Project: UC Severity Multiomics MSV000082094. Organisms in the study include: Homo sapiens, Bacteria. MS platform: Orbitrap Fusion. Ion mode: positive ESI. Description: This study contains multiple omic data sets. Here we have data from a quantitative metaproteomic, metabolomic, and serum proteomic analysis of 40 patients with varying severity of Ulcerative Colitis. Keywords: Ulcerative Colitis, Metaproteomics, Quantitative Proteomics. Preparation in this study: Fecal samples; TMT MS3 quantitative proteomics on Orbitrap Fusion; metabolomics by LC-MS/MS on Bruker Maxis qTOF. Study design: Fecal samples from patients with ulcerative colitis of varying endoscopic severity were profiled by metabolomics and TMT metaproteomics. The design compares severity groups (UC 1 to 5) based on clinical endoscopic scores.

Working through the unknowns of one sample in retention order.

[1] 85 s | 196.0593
80.0514/55
104.0491/5 C7H6N+ (C2H4O4 lost)
108.0435/100 C6H6NO+ (C3H4O3 lost)
109.0300/5
109.0517/9
119.0707/6
121.0436/5
133.0659/8
136.0417/19
176.0742/4
178.0525/10
Annotation?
[M+H]+ of C9H9NO4, probably N-Acetyl Mesalazine, CC(=O)Nc1ccc(O)c(C(=O)O)c1. Class: Benzene and substituted derivatives. This scan alone may not settle the call. (p = 0.80).
Ranked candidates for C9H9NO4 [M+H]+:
N-Acetyl Mesalazine, CC(=O)Nc1ccc(O)c(C(=O)O)c1 80%
other 20%

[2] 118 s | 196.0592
80.0499/26 C5H6N+
90.9030/5
92.0505/6
95.0461/5
107.0503/9
108.0442/100 C6H6NO+ (C3H4O3 lost)
116.9856/6
136.0364/22
Which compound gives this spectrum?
[M+H]+ of C9H9NO4, probably N-Acetyl Mesalazine, CC(=O)Nc1ccc(O)c(C(=O)O)c1. Class: Benzene and substituted derivatives. This scan alone may not settle the call. (p = 0.80).
Ranked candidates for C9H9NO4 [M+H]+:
N-Acetyl Mesalazine, CC(=O)Nc1ccc(O)c(C(=O)O)c1 80%
other 20%

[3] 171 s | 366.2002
93.0718/11
110.0726/11
120.0785/55
128.0677/13
130.0840/14
136.0757/54 C8H10NO+
142.0484/100 C6H8NO3+
157.1314/11
159.1118/14 C7H15N2O2+
164.0680/11
165.0996/18
170.0435/25 C7H8NO4+
178.0486/31 C9H8NO3+
183.1106/10 C9H15N2O2+
188.0681/15
191.1167/22 C11H15N2O+
193.0949/10 C10H13N2O2+
199.1073/12 C9H15N2O3+
201.1266/11 C14H17O+
210.1343/12 C8H20NO5+
217.1341/24 C13H17N2O+
233.0944/12 C17H13O+
233.1566/11
235.1067/10 C12H15N2O3+
249.0954/16
249.1218/11 C13H17N2O3+
249.1613/18
251.1048/13 C17H15O2+
251.1497/10 C14H21NO3+•
253.1134/11
255.1448/11 C13H21NO4+•
268.1291/14 C12H18N3O4+ (C6H10O lost)
274.1581/10
278.1311/12
303.1374/18
320.1566/14 C16H22N3O4+ (C2H6O lost)
Identity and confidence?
Best ion formula, uncertain: C18H28N3O5+. (p = 0.78)

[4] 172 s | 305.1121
80.0502/5 C5H6N+
84.0831/9
87.0069/5 C3H3O3+
110.0686/7
110.0913/5
112.0799/5
118.0611/5
120.0785/32
122.0589/6 C7H8NO+
123.0445/5 C7H7O2+
124.0752/13 C7H10NO+
124.1129/5
129.1017/7
130.0635/10 C9H8N+
134.0591/100 C8H8NO+
135.0602/5
136.0383/7 C7H6NO2+
137.0456/5
144.0792/9 C10H10N+
146.0569/7
152.0688/45 C8H10NO2+
156.0798/6 C11H10N+
161.0576/5
166.0653/5 C12H8N+
173.0508/5
175.1185/6
192.1042/5
196.1088/5
198.0712/8
199.1241/6
200.0867/5
202.1340/5
207.0813/5
229.0919/9
241.0967/5 C14H13N2O2+ (CH2O2 + H2O lost)
285.1277/8
Annotation?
Likely formula C15H16N2O5 ([M+H]+, ion C15H17N2O5+). Class: Pyridines and derivatives. This scan alone may not settle the call. (p = 0.89)

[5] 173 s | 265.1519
91.0570/3
93.0709/5
94.0681/2
96.0459/2
103.0535/82 C8H7+
104.0566/9
116.0675/3
119.0773/4
120.0802/100 C8H10N+
121.0845/12
122.0808/2
132.0790/2
136.0717/2
162.0547/2
183.0937/3
Which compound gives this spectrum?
Tentatively Phenylalanylvaline, CC(C)C(NC(=O)C(N)Cc1ccccc1)C(=O)O or a related isomer (C14H20N2O3, [M+H]+). Class: Carboxylic acids and derivatives. (p = 0.64).
Ranked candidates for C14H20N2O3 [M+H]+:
Phenylalanylvaline, CC(C)C(NC(=O)C(N)Cc1ccccc1)C(=O)O 64%
other 36%

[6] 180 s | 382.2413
84.0819/21
86.0971/12 C5H12N+
96.0456/8
96.0680/15
110.0701/100 C5H8N3+
110.1024/14
116.0702/8 C5H10NO2+
120.0793/16 C8H10N+
129.1015/15 C6H13N2O+
132.0765/12 C4H10N3O2+
136.0396/14 C7H6NO2+
136.0753/37 C8H10NO+
138.0885/28 C6H10N4+•
139.0992/8
140.0801/8 C6H10N3O+
144.0802/10 C10H10N+
156.0739/9
165.0559/11 C12H7N+•
168.0852/8
176.0686/10
178.0509/33
178.1337/49 C10H16N3+
179.1349/12
180.0690/8
189.0858/9 C7H13N2O4+
192.1029/15
196.0604/22
196.1047/9
202.0878/11
223.1509/45
234.1212/14 C12H16N3O2+
239.0692/9
243.1403/9
248.0522/26
251.1428/12
266.0644/24
What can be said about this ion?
Best ion formula, uncertain: C18H32N5O4+. (p = 0.55).
Ranked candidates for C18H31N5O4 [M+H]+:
CC(C)CC(NC(=O)C(CC(C)C)NC(=O)C(N)Cc1cnc[nH]1)C(=O)O 15%
CC(C)CC(N)C(=O)NC(Cc1cnc[nH]1)C(=O)NC(CC(C)C)C(=O)O 10%
CCC(C)C(NC(=O)C(N)Cc1cnc[nH]1)C(=O)NC(CC(C)C)C(=O)O 6%
CCC(C)C(NC(=O)C(Cc1cnc[nH]1)NC(=O)C(N)CC(C)C)C(=O)O 5%
CCC(C)C(NC(=O)C(NC(=O)C(N)Cc1cnc[nH]1)C(C)CC)C(=O)O 4%
other 60%

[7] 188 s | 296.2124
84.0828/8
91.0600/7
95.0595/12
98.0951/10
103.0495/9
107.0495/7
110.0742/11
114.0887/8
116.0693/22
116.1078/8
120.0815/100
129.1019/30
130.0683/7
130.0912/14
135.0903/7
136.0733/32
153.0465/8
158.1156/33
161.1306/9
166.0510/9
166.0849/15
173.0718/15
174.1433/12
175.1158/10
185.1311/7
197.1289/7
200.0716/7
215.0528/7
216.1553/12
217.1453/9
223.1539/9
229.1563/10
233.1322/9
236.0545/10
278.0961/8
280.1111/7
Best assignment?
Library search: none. No formula scored well. Low-mass fragments fit 120.0815 C8H10N+, 116.1078 C6H14NO+, 98.0951 C6H12N+, 95.0595 C5H7N2+.

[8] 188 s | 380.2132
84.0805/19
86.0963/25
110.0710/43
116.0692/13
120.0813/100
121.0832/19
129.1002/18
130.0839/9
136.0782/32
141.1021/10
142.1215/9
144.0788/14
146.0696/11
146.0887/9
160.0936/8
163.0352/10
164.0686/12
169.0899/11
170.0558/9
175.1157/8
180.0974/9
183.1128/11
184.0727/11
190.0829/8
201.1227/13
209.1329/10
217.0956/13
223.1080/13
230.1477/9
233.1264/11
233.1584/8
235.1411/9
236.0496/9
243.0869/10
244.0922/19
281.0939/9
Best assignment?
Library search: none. No formula scored well. Low-mass fragments fit 120.0813 C8H10N+, 116.0692 C5H10NO2+, 86.0963 C5H12N+, 84.0805 C5H10N+.

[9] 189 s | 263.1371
81.0528/3
93.0677/12
96.0448/3
103.0540/65 C8H7+
106.0676/4
107.0501/4
110.0712/3
115.0537/3
116.0692/5 C5H10NO2+
118.0627/5
119.0748/5
120.0808/100 C8H10N+
121.0103/3
121.0562/4
121.0817/14
123.0844/3
130.0632/7
131.1597/3
132.0810/7 C9H10N+
133.0653/3
142.0661/5
152.0735/3
160.0761/5 C10H10NO+
160.0967/4 C7H14NO3+
170.0605/4 C11H8NO+ (C3H11NO2 lost)
173.0463/4
180.0922/6
186.1308/4
198.0561/5
200.0863/4
203.0811/6 C11H11N2O2+ (C3H8O lost)
209.0725/4
222.1568/3
227.0804/3
228.0626/4
242.1005/4
Which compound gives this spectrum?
Likely formula C14H18N2O3 ([M+H]+, ion C14H19N2O3+). Class: Carboxylic acids and derivatives. (p = 0.80)

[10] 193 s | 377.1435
86.0963/5 C5H12N+
102.0558/5
103.0516/6
110.0703/3
111.0568/3
116.0703/4 C5H10NO2+
120.0789/10
130.0640/3
130.0874/2
136.0719/3
138.0893/2
141.1075/4
144.0783/4
146.0616/4
149.0685/3
156.0764/4
157.0749/3
158.0908/3
159.0912/7 C10H11N2+
170.1175/2
172.0856/39 C10H10N3+
173.0895/4
175.0844/5
190.0969/4
198.0652/9 C11H8N3O+
200.0821/9
210.0942/3
213.1204/2
214.0961/4
216.0762/36 C11H10N3O2+
216.1426/3
218.0832/3
242.0555/3
243.0860/100
244.0848/12 C16H10N3+
377.1434/10 C17H21N4O6+ precursor
Identity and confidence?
[M+H]+ of C17H20N4O6, probably Riboflavin, Cc1cc2nc3c(=O)[nH]c(=O)nc-3n(CC(O)C(O)C(O)CO)c2cc1C. Class: Pteridines and derivatives. (p = 0.89).
Ranked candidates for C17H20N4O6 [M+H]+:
Riboflavin, Cc1cc2nc3c(=O)[nH]c(=O)nc-3n(CC(O)C(O)C(O)CO)c2cc1C 89%
other 11%

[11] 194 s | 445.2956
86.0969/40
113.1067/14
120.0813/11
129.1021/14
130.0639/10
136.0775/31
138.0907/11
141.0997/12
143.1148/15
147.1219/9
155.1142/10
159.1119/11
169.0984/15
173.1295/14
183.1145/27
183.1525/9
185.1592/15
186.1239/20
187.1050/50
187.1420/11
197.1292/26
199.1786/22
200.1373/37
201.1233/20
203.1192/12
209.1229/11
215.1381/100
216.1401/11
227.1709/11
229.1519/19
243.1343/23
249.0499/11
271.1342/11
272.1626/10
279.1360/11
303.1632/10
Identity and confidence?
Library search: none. No formula scored well. Low-mass fragments fit 120.0813 C8H10N+, 113.1067 C6H13N2+, 86.0969 C5H12N+.

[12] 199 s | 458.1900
86.0972/6 C5H12N+
102.0542/7 C4H8NO2+
120.0796/8 C8H10N+
124.0733/10
132.0985/4
136.0762/15 C8H10NO+
138.0899/94 C8H12NO+
152.0521/4
166.0886/5
168.0631/14
183.1120/7 C9H15N2O2+
183.1461/4
185.1636/5 C10H21N2O+
197.1215/7
201.1199/7
211.1372/4
213.1577/5 C11H21N2O2+
215.1385/10 C10H19N2O3+
225.0840/4
226.0447/5 C8H8N3O5+
229.1162/11 C10H17N2O4+
229.1534/9 C11H21N2O3+
230.1533/5 C15H20NO+
242.1458/7
281.0898/9 C16H13N2O3+
286.0715/26 C15H12NO5+
299.1005/100 C16H15N2O4+
300.1060/14
301.0764/6
303.0961/16 C15H15N2O5+
304.0824/37 C15H14NO6+
305.0809/5
317.1110/77 C16H17N2O5+
318.1102/13 C20H16NO3+
319.0894/5 C15H15N2O6+
321.1022/17
Identity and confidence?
Best ion formula, uncertain: C23H28N3O7+. (p = 0.82)

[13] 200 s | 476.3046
86.0951/22
89.0588/45 C4H9O2+
116.0714/16
120.0788/23
124.0720/11
128.1058/11
129.1015/17
130.0605/10
133.0856/100 C6H13O3+
136.0738/22
143.1189/13
156.1028/10
159.0912/14
166.0905/11
173.1309/16 C13H17+
175.1184/12
177.1067/19
185.0542/19
187.0788/11
187.1013/15
200.1332/10
201.0817/10
201.1194/9
202.0765/14
205.1082/11 C12H15NO2+•
217.1214/12 C14H17O2+
226.0760/10
229.1175/10
229.1461/9
230.1521/11 C15H20NO+
231.1095/9
247.1133/11
256.1302/11
318.1145/21
371.2216/9
459.2703/12
Which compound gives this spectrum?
Best ion formula, uncertain: C20H46NO11+. (p = 0.67)

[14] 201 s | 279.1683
86.0965/18 C5H12N+
93.0702/14 C7H9+
95.0597/6 C5H7N2+
103.0531/25 C8H7+
107.0467/9
107.0647/7
108.0439/21 C6H6NO+
111.0674/5
115.0562/5
118.0632/6
120.0799/100 C8H10N+
121.0653/5 C8H9O+
121.0865/5 C5H13O3+
123.0834/6
124.0839/16
134.0650/5
136.0847/6
144.0733/6
154.0483/7 C7H8NO3+
156.0419/5
160.0390/17
161.0889/7
173.0377/6
174.0538/7
175.1150/6
183.1582/5
188.0348/7
190.0448/5
191.0889/6
200.0298/12
201.0662/7
204.0374/9
213.1119/5
218.0422/5
222.0802/6
235.1370/5
Best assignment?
Likely formula C15H22N2O3 ([M+H]+, ion C15H23N2O3+). Class: Carboxylic acids and derivatives. (p = 0.86)

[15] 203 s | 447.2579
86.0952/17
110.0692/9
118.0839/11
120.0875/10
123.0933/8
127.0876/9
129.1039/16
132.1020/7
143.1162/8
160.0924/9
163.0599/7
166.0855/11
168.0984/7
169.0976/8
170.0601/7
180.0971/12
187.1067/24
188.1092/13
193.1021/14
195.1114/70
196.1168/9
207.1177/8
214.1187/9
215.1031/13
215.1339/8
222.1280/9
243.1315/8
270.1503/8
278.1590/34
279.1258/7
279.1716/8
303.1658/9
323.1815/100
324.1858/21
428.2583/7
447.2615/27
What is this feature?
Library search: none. No formula scored well. Low-mass fragments fit 132.1020 C6H14NO2+, 86.0952 C5H12N+.
